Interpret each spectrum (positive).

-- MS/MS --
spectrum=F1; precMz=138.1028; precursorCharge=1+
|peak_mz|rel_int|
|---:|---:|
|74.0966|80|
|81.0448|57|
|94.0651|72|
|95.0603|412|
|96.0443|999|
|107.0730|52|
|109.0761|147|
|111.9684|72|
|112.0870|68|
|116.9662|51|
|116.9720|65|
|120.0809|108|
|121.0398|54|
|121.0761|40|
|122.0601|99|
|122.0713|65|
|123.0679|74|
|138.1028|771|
Tentative composition C7H12N3+. The call may need more than this one scan. RT 0.2 min.

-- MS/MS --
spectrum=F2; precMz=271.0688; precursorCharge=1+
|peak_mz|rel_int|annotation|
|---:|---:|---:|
|69.0337|137|C4H5O+|
|81.0336|129|C5H5O+|
|85.0284|229|C4H5O2+|
|97.0284|999|C5H5O2+|
|98.0317|99||
|99.0440|79|C5H7O2+|
|109.0285|107|C6H5O2+|
|111.0441|124|C6H7O2+|
|123.0441|102|C7H7O2+|
|127.0391|374|C6H7O3+|
|139.0391|143|C7H7O3+|
|145.0496|105|C6H9O4+|
|153.0546|79|C8H9O3+|
|169.0495|162|C8H9O4+|
|181.0496|91|C9H9O4+ (H7KN2O lost)|
|199.0604|220|C9H11O5+ (H5KN2 lost)|
|217.0705|272||
|253.0915|85||
C9H16KN2O5+; most likely C9H16N2O5 as [M+K]+. No structure assigned. Another ion of the same compound would help confirm this. RT 0.2 min.

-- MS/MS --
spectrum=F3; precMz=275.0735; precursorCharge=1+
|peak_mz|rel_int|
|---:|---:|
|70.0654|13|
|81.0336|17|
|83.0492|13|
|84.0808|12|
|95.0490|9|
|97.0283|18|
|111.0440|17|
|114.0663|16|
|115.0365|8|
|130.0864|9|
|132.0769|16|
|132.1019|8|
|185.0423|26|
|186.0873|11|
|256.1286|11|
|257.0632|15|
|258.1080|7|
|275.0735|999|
Precursor loses H2O to 257.0632. Low-mass fragments fit 114.0663 C4H8N3O+, 111.0440 C6H7O2+, 97.0283 C5H5O2+, 95.0490 C6H7O+, 84.0808 C5H10N+, 83.0492 C5H7O+, 81.0336 C5H5O+, 70.0654 C4H8N+. Commonly read as 84.0808 (lysine or pipecolate immonium), 70.0654 (proline immonium), though other structures fit. RT 0.3 min.

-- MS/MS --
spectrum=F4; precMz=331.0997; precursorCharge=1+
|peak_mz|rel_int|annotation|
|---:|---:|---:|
|85.0285|14|C4H5O2+|
|97.0285|20|C5H5O2+|
|113.0597|87|C6H9O2+|
|114.0633|10||
|126.0551|8||
|127.0391|25|C6H7O3+|
|155.0705|17|C8H11O3+|
|169.0475|12|C6H10NaO4+|
|183.0881|10||
|185.0423|11|C6H10NaO5+|
|185.0811|13|C9H13O4+|
|187.0583|9|C6H12NaO5+|
|201.0372|8|C6H10NaO6+|
|203.0916|34|C9H15O5+|
|221.1022|12|C9H17O6+|
|312.1444|8||
|313.0900|28|C12H18NaO8+ (H2O lost)|
|331.0999|999|C12H20NaO9+ precursor|
Tentative composition C12H20NaO9+. RT 0.3 min.

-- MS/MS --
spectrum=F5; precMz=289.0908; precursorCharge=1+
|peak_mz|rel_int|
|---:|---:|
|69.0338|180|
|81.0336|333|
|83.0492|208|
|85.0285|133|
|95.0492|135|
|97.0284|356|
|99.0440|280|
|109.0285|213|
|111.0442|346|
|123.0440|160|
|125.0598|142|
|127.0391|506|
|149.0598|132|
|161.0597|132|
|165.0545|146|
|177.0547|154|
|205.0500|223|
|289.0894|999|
Precursor loses C6H10O5 to 127.0391, C6H12O6 to 109.0285. Low-mass fragments fit 127.0391 C6H7O3+, 125.0598 C7H9O2+, 123.0440 C7H7O2+, 111.0442 C6H7O2+, 109.0285 C6H5O2+, 99.0440 C5H7O2+, 97.0284 C5H5O2+, 95.0492 C6H7O+, 85.0285 C4H5O2+, 83.0492 C5H7O+, 81.0336 C5H5O+, 69.0338 C4H5O+. RT 0.3 min.

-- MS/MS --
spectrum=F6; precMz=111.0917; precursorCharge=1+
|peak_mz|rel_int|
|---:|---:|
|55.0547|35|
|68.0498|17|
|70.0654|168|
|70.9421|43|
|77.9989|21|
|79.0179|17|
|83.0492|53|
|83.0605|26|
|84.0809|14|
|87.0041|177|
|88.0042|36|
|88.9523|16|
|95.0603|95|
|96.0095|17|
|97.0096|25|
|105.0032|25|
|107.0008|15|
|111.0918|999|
Tentative composition C6H11N2+. Possibly formed in the source. RT 0.3 min.

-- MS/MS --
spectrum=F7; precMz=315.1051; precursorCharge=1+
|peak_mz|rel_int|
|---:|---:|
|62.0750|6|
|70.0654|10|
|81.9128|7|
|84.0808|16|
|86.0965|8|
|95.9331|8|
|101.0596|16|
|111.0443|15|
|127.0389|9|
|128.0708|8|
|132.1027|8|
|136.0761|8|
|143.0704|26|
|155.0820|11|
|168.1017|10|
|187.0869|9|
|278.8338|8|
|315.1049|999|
Low-mass fragments fit 155.0820 C7H11N2O2+, 143.0704 C7H11O3+, 136.0761 C8H10NO+, 128.0708 C6H10NO2+, 127.0389 C6H7O3+, 111.0443 C6H7O2+, 101.0596 C5H9O2+, 86.0965 C5H12N+, 84.0808 C5H10N+, 70.0654 C4H8N+. Commonly read as 136.0761 (tyrosine immonium), 86.0965 (leucine or isoleucine immonium), 84.0808 (lysine or pipecolate immonium), though other structures fit. Formula candidates: C10H15N6O6+ (score 0.15, explains 70%). RT 0.4 min.

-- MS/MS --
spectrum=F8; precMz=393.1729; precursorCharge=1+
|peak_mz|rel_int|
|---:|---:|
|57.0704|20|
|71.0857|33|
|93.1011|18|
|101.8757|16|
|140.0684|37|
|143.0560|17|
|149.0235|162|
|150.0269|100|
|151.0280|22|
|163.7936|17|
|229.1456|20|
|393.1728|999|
Low-mass fragments fit 71.0857 C5H11+, 57.0704 C4H9+. RT 0.5 min.

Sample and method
Source: Homo sapiens
MS platform: Q Exactive
Study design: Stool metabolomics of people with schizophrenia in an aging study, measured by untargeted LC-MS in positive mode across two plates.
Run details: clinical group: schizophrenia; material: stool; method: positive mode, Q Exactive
Data set: Schizophrenia and aging study
